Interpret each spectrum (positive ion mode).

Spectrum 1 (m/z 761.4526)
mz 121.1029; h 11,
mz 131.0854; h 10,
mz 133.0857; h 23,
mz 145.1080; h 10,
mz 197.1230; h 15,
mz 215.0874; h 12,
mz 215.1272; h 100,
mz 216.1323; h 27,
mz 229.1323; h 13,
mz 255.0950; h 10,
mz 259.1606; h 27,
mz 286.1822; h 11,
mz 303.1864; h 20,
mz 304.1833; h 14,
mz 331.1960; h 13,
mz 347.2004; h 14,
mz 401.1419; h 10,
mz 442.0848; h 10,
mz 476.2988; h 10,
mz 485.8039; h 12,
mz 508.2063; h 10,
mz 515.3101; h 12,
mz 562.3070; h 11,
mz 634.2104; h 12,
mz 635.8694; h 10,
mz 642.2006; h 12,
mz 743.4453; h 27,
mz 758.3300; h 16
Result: The ion is C35H69O17+. This scan alone may not settle the call. Observed at 4.0 min.

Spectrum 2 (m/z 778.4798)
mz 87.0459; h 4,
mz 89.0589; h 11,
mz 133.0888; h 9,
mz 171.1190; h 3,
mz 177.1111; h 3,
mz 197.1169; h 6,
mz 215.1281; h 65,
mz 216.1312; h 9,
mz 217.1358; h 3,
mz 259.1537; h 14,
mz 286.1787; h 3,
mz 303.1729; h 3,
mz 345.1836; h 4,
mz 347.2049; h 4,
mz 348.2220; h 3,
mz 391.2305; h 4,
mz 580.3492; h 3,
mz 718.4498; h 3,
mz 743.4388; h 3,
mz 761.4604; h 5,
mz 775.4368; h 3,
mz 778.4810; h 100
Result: Best ion formula, uncertain: C35H72NO17+. Observed at 4.0 min.
Structure candidates for C35H68O17 [M+NH4]+, most likely first: C#CCOCCOCCOCCOCCOCCOCCOCCOCCOCCOCCOCCOCCOCCOCCOCCOCCO (0.20); not listed (0.80)

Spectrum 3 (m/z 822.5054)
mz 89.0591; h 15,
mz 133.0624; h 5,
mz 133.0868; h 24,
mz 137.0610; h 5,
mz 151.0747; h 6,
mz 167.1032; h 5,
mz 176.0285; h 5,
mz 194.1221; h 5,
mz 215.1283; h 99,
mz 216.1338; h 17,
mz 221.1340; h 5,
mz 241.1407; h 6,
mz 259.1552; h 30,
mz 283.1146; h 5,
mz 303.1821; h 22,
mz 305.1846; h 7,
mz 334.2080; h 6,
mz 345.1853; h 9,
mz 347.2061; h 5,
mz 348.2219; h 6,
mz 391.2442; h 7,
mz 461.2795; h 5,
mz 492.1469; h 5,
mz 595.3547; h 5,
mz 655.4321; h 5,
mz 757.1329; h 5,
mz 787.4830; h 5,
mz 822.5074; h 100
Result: The ion is C37H76NO18+. This scan alone may not settle the call. Observed at 4.0 min.

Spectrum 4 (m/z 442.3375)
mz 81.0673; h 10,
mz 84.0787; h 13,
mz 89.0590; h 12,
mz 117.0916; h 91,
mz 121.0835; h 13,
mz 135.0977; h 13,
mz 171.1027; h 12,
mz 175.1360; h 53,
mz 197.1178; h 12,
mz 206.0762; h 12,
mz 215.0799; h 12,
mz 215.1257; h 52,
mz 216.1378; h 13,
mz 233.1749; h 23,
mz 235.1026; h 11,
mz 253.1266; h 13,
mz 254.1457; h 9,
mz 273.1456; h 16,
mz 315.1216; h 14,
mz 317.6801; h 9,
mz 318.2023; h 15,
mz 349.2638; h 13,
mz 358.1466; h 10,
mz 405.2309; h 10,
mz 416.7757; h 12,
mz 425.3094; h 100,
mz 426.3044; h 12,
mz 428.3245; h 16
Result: Precursor loses NH3 to 425.3094. Best ion formula, uncertain: C21H48NO8+. Observed at 4.1 min.

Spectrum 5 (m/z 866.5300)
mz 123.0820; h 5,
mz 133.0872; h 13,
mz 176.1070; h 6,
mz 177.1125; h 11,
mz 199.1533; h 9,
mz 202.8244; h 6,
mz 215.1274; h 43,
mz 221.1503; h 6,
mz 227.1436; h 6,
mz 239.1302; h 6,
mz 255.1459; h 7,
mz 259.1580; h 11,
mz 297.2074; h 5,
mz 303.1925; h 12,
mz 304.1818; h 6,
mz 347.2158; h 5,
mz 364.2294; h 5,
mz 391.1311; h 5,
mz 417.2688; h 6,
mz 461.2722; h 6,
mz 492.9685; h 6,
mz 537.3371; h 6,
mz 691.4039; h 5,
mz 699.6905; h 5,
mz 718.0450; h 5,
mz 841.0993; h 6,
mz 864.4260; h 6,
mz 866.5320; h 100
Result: The ion is C39H80NO19+. This scan alone may not settle the call. Observed at 4.1 min.

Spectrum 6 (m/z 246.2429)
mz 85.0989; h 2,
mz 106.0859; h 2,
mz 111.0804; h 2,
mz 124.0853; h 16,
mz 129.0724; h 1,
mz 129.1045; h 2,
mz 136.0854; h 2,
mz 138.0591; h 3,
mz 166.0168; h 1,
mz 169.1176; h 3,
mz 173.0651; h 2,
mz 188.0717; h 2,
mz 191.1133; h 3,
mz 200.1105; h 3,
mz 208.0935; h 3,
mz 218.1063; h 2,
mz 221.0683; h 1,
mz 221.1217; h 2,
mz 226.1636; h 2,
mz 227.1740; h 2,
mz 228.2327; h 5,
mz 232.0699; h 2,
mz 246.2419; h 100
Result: Precursor loses H2O to 228.2327. Best ion formula, uncertain: C14H32NO2+. Observed at 4.1 min.

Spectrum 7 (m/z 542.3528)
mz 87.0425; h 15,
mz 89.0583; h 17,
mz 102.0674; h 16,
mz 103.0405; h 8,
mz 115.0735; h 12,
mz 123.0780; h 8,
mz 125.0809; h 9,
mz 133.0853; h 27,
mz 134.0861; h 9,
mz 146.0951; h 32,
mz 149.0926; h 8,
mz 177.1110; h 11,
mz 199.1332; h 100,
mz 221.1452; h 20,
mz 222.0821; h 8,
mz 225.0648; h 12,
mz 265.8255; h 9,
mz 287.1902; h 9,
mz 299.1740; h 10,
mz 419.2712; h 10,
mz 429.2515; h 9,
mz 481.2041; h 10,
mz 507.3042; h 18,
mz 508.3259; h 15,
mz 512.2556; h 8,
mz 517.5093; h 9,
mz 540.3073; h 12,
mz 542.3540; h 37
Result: Best ion formula, uncertain: C25H52NO11+. This scan alone may not settle the call. Observed at 4.1 min.

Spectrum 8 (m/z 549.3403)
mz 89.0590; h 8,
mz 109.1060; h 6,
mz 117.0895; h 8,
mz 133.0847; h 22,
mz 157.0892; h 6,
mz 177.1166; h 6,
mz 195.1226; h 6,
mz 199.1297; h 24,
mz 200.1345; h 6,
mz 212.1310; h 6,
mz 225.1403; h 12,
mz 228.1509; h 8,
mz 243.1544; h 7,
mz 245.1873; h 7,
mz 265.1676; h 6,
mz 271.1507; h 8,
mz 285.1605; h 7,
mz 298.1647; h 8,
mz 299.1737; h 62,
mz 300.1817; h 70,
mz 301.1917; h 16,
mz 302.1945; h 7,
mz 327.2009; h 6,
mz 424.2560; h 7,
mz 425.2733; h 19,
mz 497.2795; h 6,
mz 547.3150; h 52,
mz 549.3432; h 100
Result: Ion C32H45N4O4+, likely [M+H]+ of C32H44N4O4; structure open. This scan alone may not settle the call. Observed at 4.1 min.

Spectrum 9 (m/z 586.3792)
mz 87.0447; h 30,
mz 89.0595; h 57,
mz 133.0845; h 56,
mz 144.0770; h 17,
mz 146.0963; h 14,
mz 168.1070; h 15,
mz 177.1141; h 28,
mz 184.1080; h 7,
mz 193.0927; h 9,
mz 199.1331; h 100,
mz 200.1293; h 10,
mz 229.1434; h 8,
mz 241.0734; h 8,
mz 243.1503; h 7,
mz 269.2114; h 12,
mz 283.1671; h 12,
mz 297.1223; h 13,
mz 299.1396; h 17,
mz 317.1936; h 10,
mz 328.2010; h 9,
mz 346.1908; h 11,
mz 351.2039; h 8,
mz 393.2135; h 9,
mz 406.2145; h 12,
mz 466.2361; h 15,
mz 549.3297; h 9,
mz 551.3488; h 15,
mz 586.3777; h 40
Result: Best ion formula, uncertain: C27H56NO12+. This scan alone may not settle the call. Observed at 4.1 min.

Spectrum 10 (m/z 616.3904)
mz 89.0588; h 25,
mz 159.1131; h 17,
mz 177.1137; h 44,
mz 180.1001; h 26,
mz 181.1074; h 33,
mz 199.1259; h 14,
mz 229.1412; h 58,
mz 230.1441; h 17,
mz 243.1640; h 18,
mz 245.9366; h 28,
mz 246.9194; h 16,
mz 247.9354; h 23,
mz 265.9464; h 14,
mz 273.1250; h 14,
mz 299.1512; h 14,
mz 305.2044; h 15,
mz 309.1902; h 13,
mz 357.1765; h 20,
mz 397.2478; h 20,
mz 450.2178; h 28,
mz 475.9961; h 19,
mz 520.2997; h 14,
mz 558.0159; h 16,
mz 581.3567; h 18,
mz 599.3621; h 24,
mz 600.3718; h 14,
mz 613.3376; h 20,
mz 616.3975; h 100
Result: Precursor loses NH3 to 599.3621. Fragments with one fitting formula: 89.0588 C4H9O2+. Often a marker: 89.0588 (polyethylene glycol unit); isomers are possible. No formula scored well. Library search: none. Observed at 4.1 min.

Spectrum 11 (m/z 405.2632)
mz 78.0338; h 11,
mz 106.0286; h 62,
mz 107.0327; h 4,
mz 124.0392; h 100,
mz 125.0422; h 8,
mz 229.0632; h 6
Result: Best ion formula, uncertain: C24H37O5+. This scan alone may not settle the call. Some main peaks are unassigned, so the spectrum may be mixed. Observed at 4.1 min.

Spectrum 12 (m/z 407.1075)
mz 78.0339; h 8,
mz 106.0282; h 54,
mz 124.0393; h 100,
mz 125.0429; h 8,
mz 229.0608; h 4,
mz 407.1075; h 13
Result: Fragments with one fitting formula: 78.0339 C5H4N+. No formula scored well. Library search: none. Observed at 4.1 min.

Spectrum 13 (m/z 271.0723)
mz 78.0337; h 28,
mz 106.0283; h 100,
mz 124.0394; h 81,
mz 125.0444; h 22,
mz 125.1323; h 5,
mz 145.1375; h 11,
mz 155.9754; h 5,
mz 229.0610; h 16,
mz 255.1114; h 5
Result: Precursor loses C2H2O to 229.0610. Fragments with one fitting formula: 124.0394 C6H6NO2+, 78.0337 C5H4N+. Tentative formulas, best first: C14H11N2O4+ (score 0.25, explains 48%). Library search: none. Observed at 4.1 min.

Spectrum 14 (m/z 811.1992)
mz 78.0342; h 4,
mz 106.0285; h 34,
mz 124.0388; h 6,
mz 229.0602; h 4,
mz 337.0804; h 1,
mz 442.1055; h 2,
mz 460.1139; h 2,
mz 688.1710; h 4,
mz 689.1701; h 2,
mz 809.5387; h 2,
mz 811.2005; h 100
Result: [M+H]+ of C42H30N6O12, probably inositol hexanicotinate, O=C(OC1C(OC(=O)c2cccnc2)C(OC(=O)c2cccnc2)C(OC(=O)c2cccnc2)C(OC(=O)c2cccnc2)C1OC(=O)c1cccnc1)c1cccnc1. Observed at 4.2 min.
Structure candidates for C42H30N6O12 [M+H]+, most likely first: inositol hexanicotinate, O=C(OC1C(OC(=O)c2cccnc2)C(OC(=O)c2cccnc2)C(OC(=O)c2cccnc2)C(OC(=O)c2cccnc2)C1OC(=O)c1cccnc1)c1cccnc1 (0.79); not listed (0.21)

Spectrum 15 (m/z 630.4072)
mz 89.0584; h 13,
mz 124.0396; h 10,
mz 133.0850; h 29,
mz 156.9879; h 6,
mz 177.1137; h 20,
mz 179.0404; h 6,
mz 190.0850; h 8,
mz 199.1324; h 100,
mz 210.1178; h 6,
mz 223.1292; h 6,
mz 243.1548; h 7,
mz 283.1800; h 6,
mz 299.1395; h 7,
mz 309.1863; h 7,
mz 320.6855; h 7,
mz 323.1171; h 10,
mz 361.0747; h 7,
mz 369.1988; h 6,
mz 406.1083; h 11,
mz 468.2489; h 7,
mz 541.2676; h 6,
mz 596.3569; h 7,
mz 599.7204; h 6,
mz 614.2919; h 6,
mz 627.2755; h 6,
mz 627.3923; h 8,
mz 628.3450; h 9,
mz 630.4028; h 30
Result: Best ion formula, uncertain: C29H60NO13+. This scan alone may not settle the call. Observed at 4.2 min.

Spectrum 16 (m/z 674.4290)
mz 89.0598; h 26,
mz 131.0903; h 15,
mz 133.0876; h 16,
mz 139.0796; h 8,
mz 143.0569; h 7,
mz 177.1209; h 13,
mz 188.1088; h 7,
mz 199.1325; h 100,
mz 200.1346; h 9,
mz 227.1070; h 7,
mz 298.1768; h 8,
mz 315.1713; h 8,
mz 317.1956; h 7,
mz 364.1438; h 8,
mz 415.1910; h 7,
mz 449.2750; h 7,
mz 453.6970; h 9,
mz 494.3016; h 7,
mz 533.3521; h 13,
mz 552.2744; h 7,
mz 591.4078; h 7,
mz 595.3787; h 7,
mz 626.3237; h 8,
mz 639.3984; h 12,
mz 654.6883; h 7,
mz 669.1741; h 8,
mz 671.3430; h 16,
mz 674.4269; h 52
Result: Ion C31H64NO14+, likely [M+NH4]+ of C31H60O14; structure open. This scan alone may not settle the call. Observed at 4.2 min.

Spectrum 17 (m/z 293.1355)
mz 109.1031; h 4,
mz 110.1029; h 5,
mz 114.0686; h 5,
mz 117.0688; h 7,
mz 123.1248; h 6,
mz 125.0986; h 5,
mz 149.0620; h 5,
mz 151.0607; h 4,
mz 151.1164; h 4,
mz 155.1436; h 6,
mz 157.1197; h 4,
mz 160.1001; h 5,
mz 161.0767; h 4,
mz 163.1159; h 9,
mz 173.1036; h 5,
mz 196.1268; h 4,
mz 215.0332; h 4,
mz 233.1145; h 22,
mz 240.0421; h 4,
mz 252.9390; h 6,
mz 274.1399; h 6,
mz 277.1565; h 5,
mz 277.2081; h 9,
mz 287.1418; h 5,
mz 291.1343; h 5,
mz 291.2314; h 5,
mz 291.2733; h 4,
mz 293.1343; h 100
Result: Precursor loses C2H4O2 to 233.1145. Best ion formula, uncertain: C14H22NaO5+. Observed at 4.2 min.

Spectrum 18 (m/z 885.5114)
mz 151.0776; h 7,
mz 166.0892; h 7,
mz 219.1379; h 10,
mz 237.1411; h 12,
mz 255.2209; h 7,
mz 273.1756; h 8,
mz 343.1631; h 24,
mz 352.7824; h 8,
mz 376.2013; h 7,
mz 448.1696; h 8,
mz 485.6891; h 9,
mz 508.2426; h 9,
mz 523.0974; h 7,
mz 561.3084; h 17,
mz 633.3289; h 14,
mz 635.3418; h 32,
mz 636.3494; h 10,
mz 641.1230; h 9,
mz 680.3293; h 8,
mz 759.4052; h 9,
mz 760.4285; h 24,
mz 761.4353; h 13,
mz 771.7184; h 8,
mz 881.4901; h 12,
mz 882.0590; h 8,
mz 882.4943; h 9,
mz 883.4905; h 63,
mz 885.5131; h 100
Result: No formula scored well. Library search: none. Observed at 4.2 min.

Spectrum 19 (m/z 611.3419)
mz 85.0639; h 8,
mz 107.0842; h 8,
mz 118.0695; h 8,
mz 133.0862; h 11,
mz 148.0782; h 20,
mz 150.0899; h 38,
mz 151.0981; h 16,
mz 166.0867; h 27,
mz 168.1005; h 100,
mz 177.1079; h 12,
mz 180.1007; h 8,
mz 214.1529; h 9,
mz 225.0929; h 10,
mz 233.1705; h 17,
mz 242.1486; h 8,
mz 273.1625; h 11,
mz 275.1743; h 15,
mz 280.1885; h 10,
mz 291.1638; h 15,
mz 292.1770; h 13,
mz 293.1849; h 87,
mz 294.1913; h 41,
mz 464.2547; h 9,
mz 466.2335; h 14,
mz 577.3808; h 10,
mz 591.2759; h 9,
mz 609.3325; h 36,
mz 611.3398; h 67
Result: Ion C33H47N4O7+, likely [M+H]+ of C33H46N4O7; structure open. Observed at 4.2 min.

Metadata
Species: Homo sapiens
Mass spectrometer: maXis
Study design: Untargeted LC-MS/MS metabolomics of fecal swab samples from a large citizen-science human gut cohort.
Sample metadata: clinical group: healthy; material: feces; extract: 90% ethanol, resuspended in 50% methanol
Title: AmericanGut3K dataset
